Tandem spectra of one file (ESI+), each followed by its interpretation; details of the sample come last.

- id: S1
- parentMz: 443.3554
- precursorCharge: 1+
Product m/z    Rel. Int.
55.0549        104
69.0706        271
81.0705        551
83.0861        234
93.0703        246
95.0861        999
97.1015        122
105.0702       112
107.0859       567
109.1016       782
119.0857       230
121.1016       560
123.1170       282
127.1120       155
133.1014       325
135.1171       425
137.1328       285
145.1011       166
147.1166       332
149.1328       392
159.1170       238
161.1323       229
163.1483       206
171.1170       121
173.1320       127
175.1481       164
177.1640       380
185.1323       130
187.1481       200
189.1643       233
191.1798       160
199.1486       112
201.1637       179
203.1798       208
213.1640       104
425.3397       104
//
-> Low-mass fragments fit 171.1170 C13H15+, 163.1483 C12H19+, 161.1323 C12H17+, 159.1170 C12H15+, 149.1328 C11H17+, 147.1166 C11H15+, 145.1011 C11H13+, 137.1328 C10H17+, 135.1171 C10H15+, 133.1014 C10H13+, 127.1120 C8H15O+, 123.1170 C9H15+, 121.1016 C9H13+, 119.0857 C9H11+, 109.1016 C8H13+, 107.0859 C8H11+, 105.0702 C8H9+, 97.1015 C7H13+, 95.0861 C7H11+, 93.0703 C7H9+, 83.0861 C6H11+, 81.0705 C6H9+, 69.0706 C5H9+, 55.0549 C4H7+. Retention 7.3 min.

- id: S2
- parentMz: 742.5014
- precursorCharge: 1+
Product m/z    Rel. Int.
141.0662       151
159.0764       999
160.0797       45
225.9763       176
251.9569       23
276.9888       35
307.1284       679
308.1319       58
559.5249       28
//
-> Low-mass fragments fit 159.0764 C6H11N2O3+, 141.0662 C6H9N2O2+. Retention 7.3 min.

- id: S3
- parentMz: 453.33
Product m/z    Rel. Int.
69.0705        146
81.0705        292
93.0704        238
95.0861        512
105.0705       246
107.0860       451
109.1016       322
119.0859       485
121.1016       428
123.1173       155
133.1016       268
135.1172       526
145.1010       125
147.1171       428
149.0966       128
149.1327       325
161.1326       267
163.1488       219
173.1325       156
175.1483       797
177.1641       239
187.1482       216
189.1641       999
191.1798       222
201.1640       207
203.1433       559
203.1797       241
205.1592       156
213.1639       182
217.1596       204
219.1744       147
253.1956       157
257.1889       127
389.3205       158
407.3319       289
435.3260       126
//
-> Low-mass fragments fit 173.1325 C13H17+, 163.1488 C12H19+, 161.1326 C12H17+, 149.1327 C11H17+, 149.0966 C10H13O+, 147.1171 C11H15+, 145.1010 C11H13+, 135.1172 C10H15+, 133.1016 C10H13+, 123.1173 C9H15+, 121.1016 C9H13+, 119.0859 C9H11+, 109.1016 C8H13+, 107.0860 C8H11+, 105.0705 C8H9+, 95.0861 C7H11+, 93.0704 C7H9+, 81.0705 C6H9+, 69.0705 C5H9+. Retention 7.3 min.

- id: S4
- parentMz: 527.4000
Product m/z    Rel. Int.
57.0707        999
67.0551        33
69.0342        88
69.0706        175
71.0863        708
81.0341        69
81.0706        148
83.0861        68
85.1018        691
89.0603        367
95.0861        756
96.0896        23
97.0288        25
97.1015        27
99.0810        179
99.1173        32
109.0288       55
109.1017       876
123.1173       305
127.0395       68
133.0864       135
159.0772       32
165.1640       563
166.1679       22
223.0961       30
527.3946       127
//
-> Low-mass fragments fit 165.1640 C12H21+, 133.0864 C6H13O3+, 127.0395 C6H7O3+, 123.1173 C9H15+, 109.1017 C8H13+, 109.0288 C6H5O2+, 99.0810 C6H11O+, 95.0861 C7H11+, 89.0603 C4H9O2+, 85.1018 C6H13+, 83.0861 C6H11+, 81.0706 C6H9+, 81.0341 C5H5O+, 71.0863 C5H11+, 69.0706 C5H9+, 69.0342 C4H5O+. Possible markers: 89.0603 (polyethylene glycol unit). Retention 7.3 min.

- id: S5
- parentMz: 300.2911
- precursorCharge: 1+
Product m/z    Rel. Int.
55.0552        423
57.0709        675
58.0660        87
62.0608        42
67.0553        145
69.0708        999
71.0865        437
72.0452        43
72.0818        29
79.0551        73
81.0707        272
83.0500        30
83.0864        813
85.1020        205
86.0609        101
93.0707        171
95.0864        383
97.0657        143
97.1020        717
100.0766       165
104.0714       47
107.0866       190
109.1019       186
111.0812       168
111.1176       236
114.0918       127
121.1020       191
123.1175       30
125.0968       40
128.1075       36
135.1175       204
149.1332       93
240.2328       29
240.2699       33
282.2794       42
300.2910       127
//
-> Low-mass fragments fit 114.0918 C6H12NO+, 111.1176 C8H15+, 95.0864 C7H11+, 93.0707 C7H9+, 86.0609 C4H8NO+, 85.1020 C6H13+. Retention 7.4 min.

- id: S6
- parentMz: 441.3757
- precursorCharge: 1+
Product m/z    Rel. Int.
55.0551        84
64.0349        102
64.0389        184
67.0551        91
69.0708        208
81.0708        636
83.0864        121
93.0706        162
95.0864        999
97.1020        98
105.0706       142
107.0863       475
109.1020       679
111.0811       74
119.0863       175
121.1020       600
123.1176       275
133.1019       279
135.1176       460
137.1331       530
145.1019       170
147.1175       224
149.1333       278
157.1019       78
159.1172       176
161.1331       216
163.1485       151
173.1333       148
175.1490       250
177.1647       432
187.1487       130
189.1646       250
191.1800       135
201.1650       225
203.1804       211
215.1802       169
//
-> Low-mass fragments fit 173.1333 C13H17+, 163.1485 C12H19+, 161.1331 C12H17+, 159.1172 C12H15+, 157.1019 C12H13+, 149.1333 C11H17+, 147.1175 C11H15+, 145.1019 C11H13+, 137.1331 C10H17+, 135.1176 C10H15+, 133.1019 C10H13+, 123.1176 C9H15+, 121.1020 C9H13+, 119.0863 C9H11+, 111.0811 C7H11O+, 109.1020 C8H13+, 107.0863 C8H11+, 105.0706 C8H9+, 93.0706 C7H9+. Retention 7.4 min.

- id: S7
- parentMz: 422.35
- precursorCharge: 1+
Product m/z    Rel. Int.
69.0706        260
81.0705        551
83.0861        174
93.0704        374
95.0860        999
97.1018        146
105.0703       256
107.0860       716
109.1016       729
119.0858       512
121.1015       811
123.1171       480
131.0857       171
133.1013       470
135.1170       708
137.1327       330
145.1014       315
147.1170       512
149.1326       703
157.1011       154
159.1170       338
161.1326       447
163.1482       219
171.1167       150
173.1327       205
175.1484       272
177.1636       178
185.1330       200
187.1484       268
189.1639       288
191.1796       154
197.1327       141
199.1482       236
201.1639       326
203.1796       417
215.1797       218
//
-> Low-mass fragments fit 173.1327 C13H17+, 171.1167 C13H15+, 163.1482 C12H19+, 161.1326 C12H17+, 159.1170 C12H15+, 157.1011 C12H13+, 149.1326 C11H17+, 147.1170 C11H15+, 145.1014 C11H13+, 137.1327 C10H17+, 135.1170 C10H15+, 133.1013 C10H13+, 131.0857 C10H11+, 123.1171 C9H15+, 121.1015 C9H13+, 119.0858 C9H11+, 109.1016 C8H13+, 107.0860 C8H11+, 105.0703 C8H9+, 97.1018 C7H13+, 95.0860 C7H11+, 93.0704 C7H9+, 83.0861 C6H11+, 81.0705 C6H9+, 69.0706 C5H9+. Retention 7.5 min.

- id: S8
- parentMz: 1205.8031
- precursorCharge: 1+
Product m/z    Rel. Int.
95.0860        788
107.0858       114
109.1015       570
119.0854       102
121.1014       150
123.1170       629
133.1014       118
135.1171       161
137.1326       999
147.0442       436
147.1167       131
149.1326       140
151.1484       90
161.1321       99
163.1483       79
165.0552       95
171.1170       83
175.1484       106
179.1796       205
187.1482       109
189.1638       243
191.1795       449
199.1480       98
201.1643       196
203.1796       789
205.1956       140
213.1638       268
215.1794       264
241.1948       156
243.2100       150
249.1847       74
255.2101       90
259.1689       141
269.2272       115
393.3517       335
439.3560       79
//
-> Low-mass fragments fit 171.1170 C13H15+, 163.1483 C12H19+, 151.1484 C11H19+, 149.1326 C11H17+, 147.1167 C11H15+, 137.1326 C10H17+, 135.1171 C10H15+, 133.1014 C10H13+, 123.1170 C9H15+, 121.1014 C9H13+, 119.0854 C9H11+, 109.1015 C8H13+, 107.0858 C8H11+, 95.0860 C7H11+. Retention 7.5 min.

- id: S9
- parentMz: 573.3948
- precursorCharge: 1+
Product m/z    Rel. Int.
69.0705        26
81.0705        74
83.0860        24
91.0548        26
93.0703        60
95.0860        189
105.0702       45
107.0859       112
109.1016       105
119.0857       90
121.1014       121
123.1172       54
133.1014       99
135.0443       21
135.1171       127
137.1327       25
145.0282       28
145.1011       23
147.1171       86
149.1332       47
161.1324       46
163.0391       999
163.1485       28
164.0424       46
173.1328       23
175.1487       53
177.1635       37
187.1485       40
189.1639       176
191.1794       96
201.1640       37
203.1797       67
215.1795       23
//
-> Low-mass fragments fit 147.1171 C11H15+, 135.1171 C10H15+, 133.1014 C10H13+, 123.1172 C9H15+, 121.1014 C9H13+, 119.0857 C9H11+, 109.1016 C8H13+, 107.0859 C8H11+, 95.0860 C7H11+, 93.0703 C7H9+, 81.0705 C6H9+. Retention 7.5 min.

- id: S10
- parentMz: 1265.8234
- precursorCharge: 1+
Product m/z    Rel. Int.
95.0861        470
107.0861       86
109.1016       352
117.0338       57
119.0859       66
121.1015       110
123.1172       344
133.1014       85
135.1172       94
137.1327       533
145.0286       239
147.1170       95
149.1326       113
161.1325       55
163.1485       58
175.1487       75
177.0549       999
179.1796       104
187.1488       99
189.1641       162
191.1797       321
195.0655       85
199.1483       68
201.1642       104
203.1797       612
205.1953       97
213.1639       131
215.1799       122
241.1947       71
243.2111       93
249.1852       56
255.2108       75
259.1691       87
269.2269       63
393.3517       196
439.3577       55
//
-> Low-mass fragments fit 163.1485 C12H19+, 161.1325 C12H17+, 149.1326 C11H17+, 147.1170 C11H15+, 137.1327 C10H17+, 135.1172 C10H15+, 133.1014 C10H13+, 123.1172 C9H15+, 121.1015 C9H13+, 119.0859 C9H11+, 109.1016 C8H13+, 107.0861 C8H11+, 95.0861 C7H11+. Retention 7.6 min.

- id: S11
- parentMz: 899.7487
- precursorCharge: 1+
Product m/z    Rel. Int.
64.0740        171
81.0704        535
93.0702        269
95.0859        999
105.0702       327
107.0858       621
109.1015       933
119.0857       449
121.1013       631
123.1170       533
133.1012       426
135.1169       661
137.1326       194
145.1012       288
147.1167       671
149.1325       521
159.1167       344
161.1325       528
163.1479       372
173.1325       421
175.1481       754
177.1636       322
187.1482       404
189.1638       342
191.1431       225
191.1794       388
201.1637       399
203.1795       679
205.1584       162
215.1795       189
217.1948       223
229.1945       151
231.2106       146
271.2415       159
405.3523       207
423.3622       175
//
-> Low-mass fragments fit 173.1325 C13H17+, 163.1479 C12H19+, 161.1325 C12H17+, 159.1167 C12H15+, 149.1325 C11H17+, 147.1167 C11H15+, 145.1012 C11H13+, 137.1326 C10H17+, 135.1169 C10H15+, 133.1012 C10H13+, 123.1170 C9H15+, 121.1013 C9H13+, 119.0857 C9H11+, 109.1015 C8H13+, 107.0858 C8H11+, 105.0702 C8H9+, 95.0859 C7H11+, 93.0702 C7H9+, 81.0704 C6H9+. Retention 7.6 min.

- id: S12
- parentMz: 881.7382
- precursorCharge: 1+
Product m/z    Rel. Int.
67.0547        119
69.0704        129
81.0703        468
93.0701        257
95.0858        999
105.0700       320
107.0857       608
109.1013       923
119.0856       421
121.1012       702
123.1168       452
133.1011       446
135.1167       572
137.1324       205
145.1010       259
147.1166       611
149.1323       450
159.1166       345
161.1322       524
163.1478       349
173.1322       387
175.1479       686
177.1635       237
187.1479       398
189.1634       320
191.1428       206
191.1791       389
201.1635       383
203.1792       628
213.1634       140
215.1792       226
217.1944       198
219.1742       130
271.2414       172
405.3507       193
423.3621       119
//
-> Low-mass fragments fit 173.1322 C13H17+, 163.1478 C12H19+, 161.1322 C12H17+, 159.1166 C12H15+, 149.1323 C11H17+, 147.1166 C11H15+, 145.1010 C11H13+, 137.1324 C10H17+, 135.1167 C10H15+, 133.1011 C10H13+, 123.1168 C9H15+, 121.1012 C9H13+, 119.0856 C9H11+, 109.1013 C8H13+, 107.0857 C8H11+, 105.0700 C8H9+, 95.0858 C7H11+, 93.0701 C7H9+, 81.0703 C6H9+, 69.0704 C5H9+, 67.0547 C5H7+. Retention 7.6 min.

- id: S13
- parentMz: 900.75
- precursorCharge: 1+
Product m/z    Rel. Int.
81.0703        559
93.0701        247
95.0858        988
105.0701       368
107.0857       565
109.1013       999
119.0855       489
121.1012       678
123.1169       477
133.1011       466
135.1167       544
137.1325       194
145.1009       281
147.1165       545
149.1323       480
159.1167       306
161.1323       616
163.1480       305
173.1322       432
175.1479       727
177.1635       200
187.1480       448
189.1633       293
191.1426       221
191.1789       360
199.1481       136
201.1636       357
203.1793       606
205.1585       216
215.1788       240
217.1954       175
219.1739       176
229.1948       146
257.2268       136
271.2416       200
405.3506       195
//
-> Low-mass fragments fit 173.1322 C13H17+, 163.1480 C12H19+, 161.1323 C12H17+, 159.1167 C12H15+, 149.1323 C11H17+, 147.1165 C11H15+, 145.1009 C11H13+, 137.1325 C10H17+, 135.1167 C10H15+, 133.1011 C10H13+, 123.1169 C9H15+, 121.1012 C9H13+, 119.0855 C9H11+, 109.1013 C8H13+, 107.0857 C8H11+, 105.0701 C8H9+, 95.0858 C7H11+, 93.0701 C7H9+, 81.0703 C6H9+. Retention 7.6 min.

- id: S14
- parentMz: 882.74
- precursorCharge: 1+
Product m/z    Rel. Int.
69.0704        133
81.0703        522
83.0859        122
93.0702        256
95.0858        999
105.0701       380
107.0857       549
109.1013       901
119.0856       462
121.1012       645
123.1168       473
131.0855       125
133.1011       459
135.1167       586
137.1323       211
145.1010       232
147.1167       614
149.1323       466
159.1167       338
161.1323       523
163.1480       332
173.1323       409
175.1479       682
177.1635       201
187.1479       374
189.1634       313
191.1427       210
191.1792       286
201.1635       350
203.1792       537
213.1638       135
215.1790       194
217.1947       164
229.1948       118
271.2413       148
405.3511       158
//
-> Best ion formula, uncertain: C60H97O4+. What was isolated is the M+1 isotope of that ion. Estimated probability 0.86. Retention 7.6 min.

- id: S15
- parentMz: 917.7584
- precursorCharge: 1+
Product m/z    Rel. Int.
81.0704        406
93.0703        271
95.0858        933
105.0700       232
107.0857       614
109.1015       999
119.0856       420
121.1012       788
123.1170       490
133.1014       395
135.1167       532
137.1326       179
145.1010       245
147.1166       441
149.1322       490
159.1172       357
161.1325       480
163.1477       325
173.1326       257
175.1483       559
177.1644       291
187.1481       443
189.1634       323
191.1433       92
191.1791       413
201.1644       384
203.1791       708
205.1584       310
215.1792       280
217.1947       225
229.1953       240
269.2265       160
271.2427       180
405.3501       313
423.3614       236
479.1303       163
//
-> Low-mass fragments fit 173.1326 C13H17+, 161.1325 C12H17+, 159.1172 C12H15+, 149.1322 C11H17+, 147.1166 C11H15+, 145.1010 C11H13+, 137.1326 C10H17+, 135.1167 C10H15+, 133.1014 C10H13+, 123.1170 C9H15+, 121.1012 C9H13+, 119.0856 C9H11+, 109.1015 C8H13+, 107.0857 C8H11+, 105.0700 C8H9+, 95.0858 C7H11+, 93.0703 C7H9+, 81.0704 C6H9+. Retention 7.6 min.

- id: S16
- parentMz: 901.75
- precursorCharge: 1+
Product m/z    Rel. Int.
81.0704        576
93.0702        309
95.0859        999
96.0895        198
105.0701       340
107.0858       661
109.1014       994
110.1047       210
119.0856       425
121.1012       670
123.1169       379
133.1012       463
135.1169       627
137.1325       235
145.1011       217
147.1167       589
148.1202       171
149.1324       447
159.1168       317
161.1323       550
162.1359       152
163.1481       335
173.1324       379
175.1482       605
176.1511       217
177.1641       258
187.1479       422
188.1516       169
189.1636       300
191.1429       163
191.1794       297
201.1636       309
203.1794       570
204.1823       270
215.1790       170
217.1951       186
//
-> Low-mass fragments fit 173.1324 C13H17+, 163.1481 C12H19+, 161.1323 C12H17+, 159.1168 C12H15+, 149.1324 C11H17+, 147.1167 C11H15+, 145.1011 C11H13+, 137.1325 C10H17+, 135.1169 C10H15+, 133.1012 C10H13+, 123.1169 C9H15+, 121.1012 C9H13+, 119.0856 C9H11+, 109.1014 C8H13+, 107.0858 C8H11+, 105.0701 C8H9+, 95.0859 C7H11+, 93.0702 C7H9+, 81.0704 C6H9+. Retention 7.6 min.

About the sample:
Organism: Euphorbiaceae
Instrument: Q-Exactive Plus
Preparation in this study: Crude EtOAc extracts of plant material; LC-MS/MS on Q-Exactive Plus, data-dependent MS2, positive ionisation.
Setting: New Caledonia
Material: plant crude extract
Extract: ethyl acetate
Method: Q-Exactive Plus, ddMS2, positive mode
Data set: New Caledonian Euphorbiaceae part2
